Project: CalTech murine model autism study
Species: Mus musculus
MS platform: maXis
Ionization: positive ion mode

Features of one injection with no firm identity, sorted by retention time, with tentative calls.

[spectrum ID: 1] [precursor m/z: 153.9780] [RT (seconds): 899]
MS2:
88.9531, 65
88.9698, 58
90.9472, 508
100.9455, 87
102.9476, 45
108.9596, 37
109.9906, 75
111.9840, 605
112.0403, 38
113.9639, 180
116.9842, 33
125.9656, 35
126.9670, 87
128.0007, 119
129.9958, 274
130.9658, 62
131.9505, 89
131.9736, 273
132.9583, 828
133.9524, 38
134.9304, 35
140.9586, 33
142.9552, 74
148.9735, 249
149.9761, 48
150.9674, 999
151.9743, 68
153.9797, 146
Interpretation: Reads as inorganic or metal-containing ion. Confidence 0.80.

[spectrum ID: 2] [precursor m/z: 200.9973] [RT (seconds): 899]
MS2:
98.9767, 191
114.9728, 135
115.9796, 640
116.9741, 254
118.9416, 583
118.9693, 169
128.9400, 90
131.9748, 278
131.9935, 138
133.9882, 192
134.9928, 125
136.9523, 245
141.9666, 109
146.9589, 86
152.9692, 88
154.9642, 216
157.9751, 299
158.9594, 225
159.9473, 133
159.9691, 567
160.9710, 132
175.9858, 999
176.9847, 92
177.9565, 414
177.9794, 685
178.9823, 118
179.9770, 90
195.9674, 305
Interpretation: Reads as inorganic or metal-containing ion. Confidence 0.65.

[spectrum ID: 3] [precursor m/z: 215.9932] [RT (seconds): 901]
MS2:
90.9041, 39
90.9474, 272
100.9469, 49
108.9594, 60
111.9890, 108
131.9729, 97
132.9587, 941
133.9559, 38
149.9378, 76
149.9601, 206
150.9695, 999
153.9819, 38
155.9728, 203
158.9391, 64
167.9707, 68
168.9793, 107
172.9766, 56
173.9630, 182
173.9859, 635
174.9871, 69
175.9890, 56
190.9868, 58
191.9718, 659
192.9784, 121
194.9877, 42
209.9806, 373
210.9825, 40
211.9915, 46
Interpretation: Reads as inorganic or metal-containing ion. Confidence 0.80.

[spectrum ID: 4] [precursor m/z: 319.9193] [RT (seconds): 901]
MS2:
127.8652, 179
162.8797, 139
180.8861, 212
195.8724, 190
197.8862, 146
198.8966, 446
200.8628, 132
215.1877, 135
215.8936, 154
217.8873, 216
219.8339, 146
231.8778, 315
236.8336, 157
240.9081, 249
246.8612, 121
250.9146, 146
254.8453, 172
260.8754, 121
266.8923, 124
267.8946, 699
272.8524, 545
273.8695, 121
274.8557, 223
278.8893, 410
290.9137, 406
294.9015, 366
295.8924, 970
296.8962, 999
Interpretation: Reads as inorganic or metal-containing ion. Confidence 0.65.
